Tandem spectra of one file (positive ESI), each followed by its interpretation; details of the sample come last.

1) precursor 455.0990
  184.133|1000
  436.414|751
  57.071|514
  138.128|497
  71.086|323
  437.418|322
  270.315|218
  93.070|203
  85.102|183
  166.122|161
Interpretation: Low-mass fragments fit 93.070 C7H9+, 85.102 C6H13+, 71.086 C5H11+, 57.071 C4H9+. No confident formula. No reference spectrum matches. Retention 9.4 min.

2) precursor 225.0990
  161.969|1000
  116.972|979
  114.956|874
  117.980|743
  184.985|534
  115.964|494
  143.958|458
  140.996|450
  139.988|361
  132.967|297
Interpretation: Reads as inorganic or metal-containing ion. A better scan would help confirm this. Retention 9.4 min.

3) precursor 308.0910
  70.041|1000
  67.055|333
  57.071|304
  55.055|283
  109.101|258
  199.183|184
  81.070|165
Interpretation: Tentative composition C18H14NO4+. A better scan would help confirm this. Retention 9.4 min.
Peak formulas, by exact mass: 67.055: C5H7+ | 55.055: C4H7+

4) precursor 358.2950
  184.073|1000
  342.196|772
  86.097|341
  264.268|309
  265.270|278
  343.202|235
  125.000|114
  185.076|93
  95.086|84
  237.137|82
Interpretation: Low-mass fragments fit 95.086 C7H11+, 86.097 C5H12N+. No confident formula. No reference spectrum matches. Retention 9.4 min.

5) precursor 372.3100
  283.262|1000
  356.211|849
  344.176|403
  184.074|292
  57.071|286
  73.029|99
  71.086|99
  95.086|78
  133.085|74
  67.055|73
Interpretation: Tentative composition C21H42NO4+. A better scan would help confirm this. Retention 9.4 min.

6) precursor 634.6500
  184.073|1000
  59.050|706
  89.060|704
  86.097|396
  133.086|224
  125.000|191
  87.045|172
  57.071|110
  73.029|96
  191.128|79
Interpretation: Low-mass fragments fit 89.060 C4H9O2+, 87.045 C4H7O2+, 86.097 C5H12N+, 73.029 C3H5O2+, 59.050 C3H7O+, 57.071 C4H9+. No confident formula. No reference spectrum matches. Retention 9.4 min.

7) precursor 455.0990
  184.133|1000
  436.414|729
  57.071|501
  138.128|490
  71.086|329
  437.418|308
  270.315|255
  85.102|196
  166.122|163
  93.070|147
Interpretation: Low-mass fragments fit 93.070 C7H9+, 85.102 C6H13+, 71.086 C5H11+, 57.071 C4H9+. No confident formula. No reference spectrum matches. Retention 9.4 min.

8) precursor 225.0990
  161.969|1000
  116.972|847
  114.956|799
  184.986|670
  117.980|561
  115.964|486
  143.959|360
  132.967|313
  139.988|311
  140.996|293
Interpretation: Reads as inorganic or metal-containing ion. A better scan would help confirm this. Retention 9.4 min.

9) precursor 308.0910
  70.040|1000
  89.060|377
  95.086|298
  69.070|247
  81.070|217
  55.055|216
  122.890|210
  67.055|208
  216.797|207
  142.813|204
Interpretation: Tentative composition C18H14NO4+. A better scan would help confirm this. Retention 9.4 min.

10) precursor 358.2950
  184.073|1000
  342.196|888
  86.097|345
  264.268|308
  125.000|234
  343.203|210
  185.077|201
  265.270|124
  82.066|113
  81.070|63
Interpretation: Low-mass fragments fit 86.097 C5H12N+, 82.066 C5H8N+, 81.070 C6H9+. No confident formula. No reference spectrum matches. Retention 9.4 min.

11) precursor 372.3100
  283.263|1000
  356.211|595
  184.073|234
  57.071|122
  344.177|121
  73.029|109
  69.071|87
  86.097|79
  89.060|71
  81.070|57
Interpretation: Tentative composition C21H42NO4+. Retention 9.4 min.
Peak formulas, by exact mass: 283.263: C18H35O2+ | 86.097: C5H12N+ | 81.070: C6H9+ | 73.029: C3H5O2+ | 69.071: C5H9+ | 57.071: C4H9+

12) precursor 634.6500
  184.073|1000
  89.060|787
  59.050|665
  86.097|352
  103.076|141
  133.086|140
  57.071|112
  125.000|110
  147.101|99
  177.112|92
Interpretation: Low-mass fragments fit 89.060 C4H9O2+, 86.097 C5H12N+, 59.050 C3H7O+, 57.071 C4H9+. No confident formula. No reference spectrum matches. Retention 9.4 min.

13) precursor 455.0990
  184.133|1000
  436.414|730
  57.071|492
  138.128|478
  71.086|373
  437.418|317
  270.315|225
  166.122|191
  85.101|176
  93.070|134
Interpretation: Low-mass fragments fit 93.070 C7H9+, 85.101 C6H13+, 71.086 C5H11+, 57.071 C4H9+. No confident formula. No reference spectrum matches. Retention 9.4 min.

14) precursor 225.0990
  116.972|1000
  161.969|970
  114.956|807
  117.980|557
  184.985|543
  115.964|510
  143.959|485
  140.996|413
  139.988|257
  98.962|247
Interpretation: Reads as inorganic or metal-containing ion. A better scan would help confirm this. Retention 9.4 min.

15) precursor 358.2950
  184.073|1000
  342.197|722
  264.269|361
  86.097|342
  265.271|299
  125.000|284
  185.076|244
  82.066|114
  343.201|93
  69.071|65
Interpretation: Low-mass fragments fit 86.097 C5H12N+, 82.066 C5H8N+, 69.071 C5H9+. No confident formula. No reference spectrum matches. Retention 9.4 min.

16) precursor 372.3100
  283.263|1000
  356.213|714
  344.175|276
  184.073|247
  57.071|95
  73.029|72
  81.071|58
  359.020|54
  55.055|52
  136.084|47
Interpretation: Tentative composition C21H42NO4+. A better scan would help confirm this. Retention 9.4 min.

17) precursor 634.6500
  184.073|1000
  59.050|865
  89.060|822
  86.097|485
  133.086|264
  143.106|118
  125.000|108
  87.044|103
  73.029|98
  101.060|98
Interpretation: Low-mass fragments fit 89.060 C4H9O2+, 87.044 C4H7O2+, 86.097 C5H12N+, 73.029 C3H5O2+, 59.050 C3H7O+. No confident formula. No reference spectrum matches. Retention 9.4 min.

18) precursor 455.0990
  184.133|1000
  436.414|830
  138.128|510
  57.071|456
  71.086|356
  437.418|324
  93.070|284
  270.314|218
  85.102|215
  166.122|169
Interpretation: Low-mass fragments fit 93.070 C7H9+, 85.102 C6H13+, 71.086 C5H11+, 57.071 C4H9+. No confident formula. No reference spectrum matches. Retention 9.4 min.

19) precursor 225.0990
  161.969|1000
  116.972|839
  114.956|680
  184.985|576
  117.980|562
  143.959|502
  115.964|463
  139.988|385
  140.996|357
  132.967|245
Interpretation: Reads as inorganic or metal-containing ion. A better scan would help confirm this. Retention 9.4 min.

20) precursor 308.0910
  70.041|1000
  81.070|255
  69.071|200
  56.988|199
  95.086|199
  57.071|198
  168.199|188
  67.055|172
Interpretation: Tentative composition C18H14NO4+. A better scan would help confirm this. Retention 9.4 min.

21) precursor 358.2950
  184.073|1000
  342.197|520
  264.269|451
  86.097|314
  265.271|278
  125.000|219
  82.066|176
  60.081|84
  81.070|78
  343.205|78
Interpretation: Low-mass fragments fit 86.097 C5H12N+, 82.066 C5H8N+, 81.070 C6H9+, 60.081 C3H10N+. No confident formula. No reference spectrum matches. Retention 9.5 min.

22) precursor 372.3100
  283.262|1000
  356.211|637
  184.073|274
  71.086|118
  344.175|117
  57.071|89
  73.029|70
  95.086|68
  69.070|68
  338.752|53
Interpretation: Tentative composition C21H42NO4+. Retention 9.5 min.
Peak formulas, by exact mass: 283.262: C18H35O2+ | 95.086: C7H11+ | 73.029: C3H5O2+ | 71.086: C5H11+ | 69.070: C5H9+ | 57.071: C4H9+

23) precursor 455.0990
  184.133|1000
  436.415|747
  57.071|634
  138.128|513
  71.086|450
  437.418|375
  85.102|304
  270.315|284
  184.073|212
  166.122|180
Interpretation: Low-mass fragments fit 85.102 C6H13+, 71.086 C5H11+, 57.071 C4H9+. No confident formula. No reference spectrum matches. Retention 9.5 min.

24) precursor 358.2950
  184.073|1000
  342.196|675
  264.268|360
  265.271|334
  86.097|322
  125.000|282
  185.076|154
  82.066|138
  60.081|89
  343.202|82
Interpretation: Low-mass fragments fit 86.097 C5H12N+, 82.066 C5H8N+, 60.081 C3H10N+. No confident formula. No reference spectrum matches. Retention 9.5 min.

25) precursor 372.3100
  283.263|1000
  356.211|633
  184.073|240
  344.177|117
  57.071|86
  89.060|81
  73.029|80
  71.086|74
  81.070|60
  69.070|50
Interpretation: Tentative composition C21H42NO4+. Retention 9.5 min.
Peak formulas, by exact mass: 283.263: C18H35O2+ | 81.070: C6H9+ | 73.029: C3H5O2+ | 71.086: C5H11+ | 69.070: C5H9+ | 57.071: C4H9+

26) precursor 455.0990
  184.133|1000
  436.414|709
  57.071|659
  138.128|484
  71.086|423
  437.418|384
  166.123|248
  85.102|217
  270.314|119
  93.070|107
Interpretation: Low-mass fragments fit 138.128 C9H16N+, 93.070 C7H9+, 85.102 C6H13+, 71.086 C5H11+, 57.071 C4H9+. No confident formula. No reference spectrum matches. Retention 9.5 min.

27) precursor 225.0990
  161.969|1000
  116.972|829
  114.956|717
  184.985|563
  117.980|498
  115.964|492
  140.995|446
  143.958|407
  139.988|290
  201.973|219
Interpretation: Reads as inorganic or metal-containing ion. A better scan would help confirm this. Retention 9.5 min.

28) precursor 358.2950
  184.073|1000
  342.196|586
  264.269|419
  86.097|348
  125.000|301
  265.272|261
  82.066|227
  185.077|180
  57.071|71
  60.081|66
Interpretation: Low-mass fragments fit 86.097 C5H12N+, 82.066 C5H8N+, 60.081 C3H10N+, 57.071 C4H9+. No confident formula. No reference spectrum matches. Retention 9.5 min.

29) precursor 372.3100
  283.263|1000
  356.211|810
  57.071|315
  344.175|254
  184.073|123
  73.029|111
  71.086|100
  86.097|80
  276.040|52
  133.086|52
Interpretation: Tentative composition C21H42NO4+. A better scan would help confirm this. Retention 9.5 min.
Peak formulas, by exact mass: 283.263: C18H35O2+ | 86.097: C5H12N+ | 73.029: C3H5O2+ | 71.086: C5H11+ | 57.071: C4H9+

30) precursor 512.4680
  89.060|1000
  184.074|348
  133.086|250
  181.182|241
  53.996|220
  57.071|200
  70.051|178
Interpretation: Low-mass fragments fit 89.060 C4H9O2+, 57.071 C4H9+. No confident formula. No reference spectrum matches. Retention 9.5 min.

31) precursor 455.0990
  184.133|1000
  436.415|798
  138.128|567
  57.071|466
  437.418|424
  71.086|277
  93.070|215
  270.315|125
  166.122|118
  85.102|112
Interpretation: Low-mass fragments fit 93.070 C7H9+, 85.102 C6H13+, 71.086 C5H11+, 57.071 C4H9+. No confident formula. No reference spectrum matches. Retention 9.5 min.

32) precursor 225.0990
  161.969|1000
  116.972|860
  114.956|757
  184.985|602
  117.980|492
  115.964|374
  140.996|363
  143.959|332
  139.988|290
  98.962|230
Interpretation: Reads as inorganic or metal-containing ion. A better scan would help confirm this. Retention 9.5 min.

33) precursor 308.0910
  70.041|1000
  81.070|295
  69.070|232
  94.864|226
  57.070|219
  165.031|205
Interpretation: Tentative composition C18H14NO4+. A better scan would help confirm this. Retention 9.5 min.

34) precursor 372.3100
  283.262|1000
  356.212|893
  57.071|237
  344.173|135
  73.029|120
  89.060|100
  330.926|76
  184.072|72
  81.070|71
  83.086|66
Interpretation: Tentative composition C21H42NO4+. A better scan would help confirm this. Retention 9.5 min.
Peak formulas, by exact mass: 283.262: C18H35O2+ | 83.086: C6H11+ | 81.070: C6H9+ | 73.029: C3H5O2+ | 57.071: C4H9+

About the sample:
Source: Papio
Instrument: Q Exactive
Preparation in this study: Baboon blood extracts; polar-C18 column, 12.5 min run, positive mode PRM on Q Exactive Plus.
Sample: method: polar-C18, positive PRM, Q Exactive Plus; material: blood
Title: Massive UTEP BB Pos PRM 04192019
